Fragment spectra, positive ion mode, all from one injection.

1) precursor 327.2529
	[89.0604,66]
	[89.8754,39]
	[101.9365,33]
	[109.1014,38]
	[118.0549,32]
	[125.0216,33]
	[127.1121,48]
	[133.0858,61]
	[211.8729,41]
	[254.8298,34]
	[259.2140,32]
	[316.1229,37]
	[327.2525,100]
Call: Ion formula probably C19H35O4+. RT = 13 s Collision energy 25.

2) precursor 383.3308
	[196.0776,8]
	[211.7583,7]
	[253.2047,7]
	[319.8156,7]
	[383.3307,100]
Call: Ion formula probably C27H43O+. This scan alone may not settle the call. RT = 13 s Collision energy 25.

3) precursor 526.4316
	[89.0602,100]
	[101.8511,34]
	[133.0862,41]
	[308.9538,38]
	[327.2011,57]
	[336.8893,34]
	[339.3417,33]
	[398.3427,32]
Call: Ion formula probably C27H60NO8+. RT = 15 s Collision energy 25.

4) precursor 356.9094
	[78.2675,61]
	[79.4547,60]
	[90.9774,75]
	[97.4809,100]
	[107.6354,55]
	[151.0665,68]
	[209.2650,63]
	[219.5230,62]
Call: Reads as inorganic or metal-containing ion. This scan alone may not settle the call. RT = 15 s Collision energy 25.

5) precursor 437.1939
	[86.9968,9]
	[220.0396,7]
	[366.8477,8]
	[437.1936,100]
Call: Ion formula probably C24H30NaO6+. Another ion of the same compound would help confirm this. RT = 16 s Collision energy 25.

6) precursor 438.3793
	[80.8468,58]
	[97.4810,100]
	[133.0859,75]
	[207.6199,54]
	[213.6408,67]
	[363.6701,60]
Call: The ion is C23H52NO6+. This scan alone may not settle the call. Some main peaks are unassigned, so the spectrum may be mixed. RT = 16 s Collision energy 25.

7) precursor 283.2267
	[89.0602,100]
	[111.0082,21]
	[117.1040,22]
	[121.1015,20] C9H13+
	[123.1167,24] C9H15+
	[133.0859,28]
	[265.1805,26]
	[265.2166,34] C17H29O2+ (H2O lost)
Call: Ion formula probably C17H31O3+. The spectrum may be mixed. RT = 16 s Collision energy 25.

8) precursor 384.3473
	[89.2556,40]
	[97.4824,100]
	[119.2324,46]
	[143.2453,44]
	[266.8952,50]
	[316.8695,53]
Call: Ion formula probably C23H46NO3+. Another ion of the same compound would help confirm this. Some main peaks are unassigned, so the spectrum may be mixed. RT = 17 s Collision energy 25.

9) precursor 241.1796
	[81.0707,56] C6H9+
	[85.0652,40] C5H9O+
	[85.1019,62] C6H13+
	[102.1282,76]
	[107.0860,44] C8H11+
	[162.1138,40]
	[223.1695,100] C14H23O2+ (H2O lost)
Call: Ion formula probably C14H25O3+. This scan alone may not settle the call. The spectrum may be mixed. RT = 18 s Collision energy 25.

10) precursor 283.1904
	[80.0596,24]
	[89.0603,100]
	[95.0860,25] C7H11+
	[109.1012,26] C8H13+
	[133.0859,36]
	[186.0318,22]
	[238.7367,19]
	[242.1223,19]
	[265.1810,25] C16H25O3+ (H2O lost)
	[265.2165,49]
	[266.7534,18]
Call: Ion C16H27O4+, likely [M+H]+ of C16H26O4; structure open. This scan alone may not settle the call. The spectrum may be mixed. RT = 19 s Collision energy 25.

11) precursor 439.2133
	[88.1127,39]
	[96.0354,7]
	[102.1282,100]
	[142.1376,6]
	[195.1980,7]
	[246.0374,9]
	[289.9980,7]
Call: By mass alone: 102.1282 C6H16N+, 88.1127 C5H14N+. Candidate ion formulas, none certain: C27H27N4O2+ (score 0.15, explains 55%). RT = 19 s Collision energy 25.

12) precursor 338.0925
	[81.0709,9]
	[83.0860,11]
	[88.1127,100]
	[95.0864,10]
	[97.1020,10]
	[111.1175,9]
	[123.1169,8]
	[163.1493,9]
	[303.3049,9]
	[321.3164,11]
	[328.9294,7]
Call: By mass alone: 123.1169 C9H15+, 111.1175 C8H15+, 97.1020 C7H13+, 95.0864 C7H11+, 88.1127 C5H14N+, 83.0860 C6H11+. The spectrum may be mixed. RT = 21 s Collision energy 25.

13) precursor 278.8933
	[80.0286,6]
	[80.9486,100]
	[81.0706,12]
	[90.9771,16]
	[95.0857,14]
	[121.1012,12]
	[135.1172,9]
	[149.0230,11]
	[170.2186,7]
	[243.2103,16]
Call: Reads as inorganic or metal-containing ion. This scan alone may not settle the call. The spectrum may be mixed. RT = 21 s Collision energy 25.

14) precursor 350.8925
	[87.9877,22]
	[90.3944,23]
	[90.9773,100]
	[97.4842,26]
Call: Reads as inorganic or metal-containing ion. This scan alone may not settle the call. RT = 23 s Collision energy 25.

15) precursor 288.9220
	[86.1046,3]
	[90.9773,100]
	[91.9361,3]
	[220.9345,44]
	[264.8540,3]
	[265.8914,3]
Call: Reads as inorganic or metal-containing ion. RT = 24 s Collision energy 25.

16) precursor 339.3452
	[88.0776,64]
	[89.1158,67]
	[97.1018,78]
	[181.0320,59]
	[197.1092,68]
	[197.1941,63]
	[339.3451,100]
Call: The ion is C22H44NO+. What was isolated is the M+1 isotope of that ion. RT = 25 s Collision energy 25.

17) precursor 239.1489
	[89.0604,100] C4H9O2+
	[102.1283,94]
	[120.1475,19]
	[133.0856,36] C6H13O3+
Call: [M+H]+ of C10H22O6; best candidate, uncertain: pentaethylene glycol, OCCOCCOCCOCCOCCO. The spectrum may be mixed. RT = 26 s Collision energy 25.
Candidates for C10H22O6 [M+H]+, with the chance of each: 0.67 pentaethylene glycol, OCCOCCOCCOCCOCCO; 0.33 something else

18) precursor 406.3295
	[78.6023,9]
	[80.4072,9]
	[97.4830,15]
	[106.2476,11]
	[134.8924,9]
	[360.3241,100] C22H43NNaO+ (CH2O2 lost)
	[406.3301,94] C23H45NNaO3+ precursor
Call: Ion formula probably C23H45NNaO3+. This scan alone may not settle the call. RT = 27 s Collision energy 25.
Candidates for C23H45NO3 [M+Na]+, with the chance of each: 0.26 Serinolamide A, CCCCCCCCCCCCCC=CCCC(=O)N(C)C(CO)COC; 0.74 something else

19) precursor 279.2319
	[80.0754,8]
	[80.9486,100]
	[81.0706,17] C6H9+
	[83.0863,9] C6H11+
	[93.0706,13] C7H9+
	[95.0861,14] C7H11+
	[107.0860,17] C8H11+
	[121.1015,27] C9H13+
	[136.9363,9]
	[137.1323,10] C10H17+
	[149.0233,10]
	[155.1432,8] C10H19O+
	[206.0931,8]
	[243.2120,10] C18H27+ (2 H2O lost)
	[250.9163,8]
	[261.2215,22] C18H29O+ (H2O lost)
	[279.2319,31] C18H31O2+ precursor
Call: The ion is C18H31O2+. The spectrum may be mixed. RT = 28 s Collision energy 25.

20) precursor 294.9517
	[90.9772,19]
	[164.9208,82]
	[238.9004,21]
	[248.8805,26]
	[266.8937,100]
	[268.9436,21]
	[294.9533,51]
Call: Reads as inorganic or metal-containing ion. This scan alone may not settle the call. The spectrum may be mixed. RT = 29 s Collision energy 25.

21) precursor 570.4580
	[89.0602,100] C4H9O2+
	[133.0858,81] C6H13O3+
	[306.1609,35]
	[461.2027,38]
Call: Ion C29H64NO9+, likely [M+NH4]+ of C29H60O9; structure open. RT = 31 s Collision energy 25.
Candidates for C29H60O9 [M+NH4]+, with the chance of each: 0.07 CCCCCCCCCCCCCOCCOCCOCCOCCOCCOCCOCCOCCO; 0.03 CC(C)CCCCCCCCCCOCCOCCOCCOCCOCCOCCOCCOCCO; 0.90 something else

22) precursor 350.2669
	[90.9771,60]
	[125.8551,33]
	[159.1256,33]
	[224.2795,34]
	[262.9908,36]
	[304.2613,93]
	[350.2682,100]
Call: Ion formula probably C19H37NNaO3+. This scan alone may not settle the call. RT = 32 s Collision energy 25.

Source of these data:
Mass spectrometer: Thermo Q Exactive Orbitrap
Sample metadata: run type: pooled QC; method: positive ion mode; chromatography: Reversed phase; ACQUITY UPLC CSH C18 (150 x 2.1mm,1.7um); material: Renal cancer cells (RCC4)
Study: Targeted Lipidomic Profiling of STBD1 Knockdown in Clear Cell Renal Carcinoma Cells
